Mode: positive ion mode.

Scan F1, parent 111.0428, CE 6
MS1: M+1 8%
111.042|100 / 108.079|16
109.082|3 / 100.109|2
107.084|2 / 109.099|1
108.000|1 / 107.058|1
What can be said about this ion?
Tentative composition C6H7O2+. May be an in-source fragment. tR 2.5 min.

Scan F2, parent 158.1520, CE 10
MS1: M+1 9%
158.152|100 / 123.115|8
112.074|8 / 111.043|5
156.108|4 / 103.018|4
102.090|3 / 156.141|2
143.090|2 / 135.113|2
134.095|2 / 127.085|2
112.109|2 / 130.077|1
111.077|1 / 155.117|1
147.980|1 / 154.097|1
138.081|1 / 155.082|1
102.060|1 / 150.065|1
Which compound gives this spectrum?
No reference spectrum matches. No confident formula. Neutral losses: H2O + NH3 to 123.115, C4H8 to 102.090. tR 2.6 min.

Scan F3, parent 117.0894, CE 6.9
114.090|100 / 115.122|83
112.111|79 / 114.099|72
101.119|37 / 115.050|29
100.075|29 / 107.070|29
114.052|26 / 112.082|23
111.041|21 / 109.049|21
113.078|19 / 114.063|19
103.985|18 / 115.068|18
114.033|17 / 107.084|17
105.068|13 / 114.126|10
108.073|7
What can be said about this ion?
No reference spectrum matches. No confident formula. tR 2.6 min.

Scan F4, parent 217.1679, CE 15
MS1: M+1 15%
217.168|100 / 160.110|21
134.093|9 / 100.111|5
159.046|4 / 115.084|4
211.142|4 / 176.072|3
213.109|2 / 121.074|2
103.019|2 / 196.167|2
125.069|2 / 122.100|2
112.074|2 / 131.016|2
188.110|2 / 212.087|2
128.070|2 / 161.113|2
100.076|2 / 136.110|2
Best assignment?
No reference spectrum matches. No confident formula. Fragments with one fitting formula: 160.110 C11H14N+, 136.110 C9H14N+, 121.074 C7H9N2+, 100.111 C6H14N+. tR 2.6 min.

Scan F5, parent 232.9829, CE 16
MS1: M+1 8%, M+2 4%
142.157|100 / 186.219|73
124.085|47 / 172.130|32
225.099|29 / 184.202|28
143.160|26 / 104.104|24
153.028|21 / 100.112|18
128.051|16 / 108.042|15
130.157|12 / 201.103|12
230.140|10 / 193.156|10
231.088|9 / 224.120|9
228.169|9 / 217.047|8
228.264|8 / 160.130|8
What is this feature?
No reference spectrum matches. No confident formula. tR 2.6 min.

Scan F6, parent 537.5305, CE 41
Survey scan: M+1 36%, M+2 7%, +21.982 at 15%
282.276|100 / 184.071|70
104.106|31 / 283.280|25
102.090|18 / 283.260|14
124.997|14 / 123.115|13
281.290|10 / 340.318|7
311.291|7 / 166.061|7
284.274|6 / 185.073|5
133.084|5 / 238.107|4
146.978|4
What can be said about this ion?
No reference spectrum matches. No confident formula. Fragments with one fitting formula: 123.115 C9H15+, 104.106 C5H14NO+. tR 2.6 min.

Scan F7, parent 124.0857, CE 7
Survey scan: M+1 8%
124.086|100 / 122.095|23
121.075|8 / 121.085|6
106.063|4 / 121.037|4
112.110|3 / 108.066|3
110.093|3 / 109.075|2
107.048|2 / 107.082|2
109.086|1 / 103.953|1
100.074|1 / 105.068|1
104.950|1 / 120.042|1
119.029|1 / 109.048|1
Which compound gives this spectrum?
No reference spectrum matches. No confident formula. Fragments with one fitting formula: 109.075 C6H9N2+. tR 2.7 min.

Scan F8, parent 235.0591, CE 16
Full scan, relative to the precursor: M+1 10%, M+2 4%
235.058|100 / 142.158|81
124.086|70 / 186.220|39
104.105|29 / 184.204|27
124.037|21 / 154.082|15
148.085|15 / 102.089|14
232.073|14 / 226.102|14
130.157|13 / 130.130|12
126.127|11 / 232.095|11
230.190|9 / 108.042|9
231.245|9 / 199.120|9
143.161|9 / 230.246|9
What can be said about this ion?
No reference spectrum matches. No confident formula. tR 2.7 min.

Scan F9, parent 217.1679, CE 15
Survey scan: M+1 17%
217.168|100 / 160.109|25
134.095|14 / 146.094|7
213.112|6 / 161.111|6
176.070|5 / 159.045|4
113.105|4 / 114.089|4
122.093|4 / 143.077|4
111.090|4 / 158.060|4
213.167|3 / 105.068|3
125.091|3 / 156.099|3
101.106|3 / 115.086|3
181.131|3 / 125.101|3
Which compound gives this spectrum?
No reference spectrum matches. No confident formula. Fragments with one fitting formula: 134.095 C9H12N+, 111.090 C6H11N2+, 105.068 C8H9+, 101.106 C5H13N2+. tR 2.7 min.

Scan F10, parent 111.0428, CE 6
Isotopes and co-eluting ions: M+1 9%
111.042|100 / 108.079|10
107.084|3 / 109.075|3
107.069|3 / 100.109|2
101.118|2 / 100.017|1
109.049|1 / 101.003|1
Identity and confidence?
Tentative composition C6H7O2+. May be an in-source fragment. tR 2.8 min.

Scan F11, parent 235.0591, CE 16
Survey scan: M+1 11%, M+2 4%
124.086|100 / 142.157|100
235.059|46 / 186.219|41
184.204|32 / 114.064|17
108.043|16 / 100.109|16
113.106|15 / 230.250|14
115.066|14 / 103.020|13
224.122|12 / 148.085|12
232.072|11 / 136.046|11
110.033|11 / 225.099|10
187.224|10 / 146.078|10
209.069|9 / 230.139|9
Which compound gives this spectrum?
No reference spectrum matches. No confident formula. Fragments with one fitting formula: 124.086 C6H10N3+. tR 2.8 min.

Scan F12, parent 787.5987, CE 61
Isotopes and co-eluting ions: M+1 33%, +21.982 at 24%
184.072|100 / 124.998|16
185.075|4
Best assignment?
Ion formula C44H85NO8P+; adduct and structure open. Likely class: Glycerophospholipids. The selected precursor is its M+1 isotope peak. tR 2.8 min.

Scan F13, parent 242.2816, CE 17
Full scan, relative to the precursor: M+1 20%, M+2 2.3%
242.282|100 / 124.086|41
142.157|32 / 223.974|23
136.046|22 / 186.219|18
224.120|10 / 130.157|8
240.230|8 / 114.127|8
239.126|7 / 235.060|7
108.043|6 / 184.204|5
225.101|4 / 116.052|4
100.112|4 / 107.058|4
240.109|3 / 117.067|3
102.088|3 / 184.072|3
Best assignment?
Tentative composition C16H36N+. tR 2.9 min.

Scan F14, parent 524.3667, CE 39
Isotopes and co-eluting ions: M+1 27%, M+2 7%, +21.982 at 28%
114.065|100 / 184.072|74 [C5H15NO4P+]
104.106|38 [C5H14NO+] / 282.275|14 [C18H36NO+]
102.090|9 [C5H12NO+] / 283.261|9 [C18H35O2+]
256.260|8 [C16H34NO+] / 136.047|8
124.999|7 [C2H6O4P+] / 185.075|6
115.067|6 / 133.084|6
116.106|5 [C6H14NO+] / 166.060|4
146.978|4
Identity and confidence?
Ion formula C26H55NO7P+; adduct and structure open. Likely class: Glycerophospholipids. tR 2.9 min.

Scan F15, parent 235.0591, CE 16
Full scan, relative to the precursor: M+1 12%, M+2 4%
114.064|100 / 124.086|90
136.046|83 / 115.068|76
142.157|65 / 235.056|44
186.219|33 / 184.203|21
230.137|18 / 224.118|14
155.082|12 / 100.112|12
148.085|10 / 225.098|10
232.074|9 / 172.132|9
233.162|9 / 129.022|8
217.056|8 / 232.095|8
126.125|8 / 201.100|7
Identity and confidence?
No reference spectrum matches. No confident formula. tR 3.0 min.

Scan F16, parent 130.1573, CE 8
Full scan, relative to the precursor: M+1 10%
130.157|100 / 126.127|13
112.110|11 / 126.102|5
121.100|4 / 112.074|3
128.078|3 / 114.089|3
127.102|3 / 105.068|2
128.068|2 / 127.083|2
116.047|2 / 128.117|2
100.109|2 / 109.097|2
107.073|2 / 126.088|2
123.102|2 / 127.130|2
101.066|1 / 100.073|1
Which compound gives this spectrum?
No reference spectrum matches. No confident formula. tR 3.0 min.

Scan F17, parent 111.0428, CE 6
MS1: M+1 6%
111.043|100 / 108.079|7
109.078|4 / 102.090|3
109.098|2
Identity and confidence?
Ion formula C6H7O2+; adduct and structure open. May be an in-source fragment. tR 3.0 min.

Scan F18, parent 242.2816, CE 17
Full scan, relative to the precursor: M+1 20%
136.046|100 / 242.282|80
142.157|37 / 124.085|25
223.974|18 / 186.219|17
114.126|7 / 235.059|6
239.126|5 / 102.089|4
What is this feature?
Tentative composition C16H36N+. tR 3.1 min.

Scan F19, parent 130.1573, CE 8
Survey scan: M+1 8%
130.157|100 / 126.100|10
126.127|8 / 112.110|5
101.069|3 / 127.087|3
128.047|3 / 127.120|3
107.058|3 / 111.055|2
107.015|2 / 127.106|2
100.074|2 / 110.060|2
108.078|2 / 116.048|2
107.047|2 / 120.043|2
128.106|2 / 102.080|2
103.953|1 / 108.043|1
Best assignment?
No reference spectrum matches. No confident formula. tR 3.1 min.

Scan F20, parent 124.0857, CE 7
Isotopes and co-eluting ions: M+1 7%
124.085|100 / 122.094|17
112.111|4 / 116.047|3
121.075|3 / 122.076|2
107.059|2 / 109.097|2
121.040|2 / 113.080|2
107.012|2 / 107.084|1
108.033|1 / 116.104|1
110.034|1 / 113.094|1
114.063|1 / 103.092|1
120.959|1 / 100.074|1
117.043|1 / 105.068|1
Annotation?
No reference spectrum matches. No confident formula. Neutral losses: NH3 to 107.059. Fragments with one fitting formula: 107.084 C8H11+, 107.059 C6H7N2+. tR 3.2 min.

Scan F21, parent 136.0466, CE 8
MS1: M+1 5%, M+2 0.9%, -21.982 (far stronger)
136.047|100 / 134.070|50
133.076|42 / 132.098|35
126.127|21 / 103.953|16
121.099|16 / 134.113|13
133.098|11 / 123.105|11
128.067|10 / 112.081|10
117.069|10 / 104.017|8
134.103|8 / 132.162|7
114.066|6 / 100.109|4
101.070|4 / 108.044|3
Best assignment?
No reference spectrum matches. No confident formula. tR 3.2 min.

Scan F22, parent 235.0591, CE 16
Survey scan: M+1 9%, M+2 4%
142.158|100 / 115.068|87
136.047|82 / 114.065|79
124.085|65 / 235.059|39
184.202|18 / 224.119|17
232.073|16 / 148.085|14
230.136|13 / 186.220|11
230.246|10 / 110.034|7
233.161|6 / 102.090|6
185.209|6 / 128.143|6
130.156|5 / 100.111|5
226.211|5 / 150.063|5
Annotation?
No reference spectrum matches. No confident formula. Fragments with one fitting formula: 124.085 C6H10N3+, 114.065 C4H8N3O+, 110.034 C4H4N3O+. tR 3.2 min.

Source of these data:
Source: Homo sapiens
MS platform: Agilent 6550 QTOF
Material: follicular fluid
Method: HILIC positive mode
Sample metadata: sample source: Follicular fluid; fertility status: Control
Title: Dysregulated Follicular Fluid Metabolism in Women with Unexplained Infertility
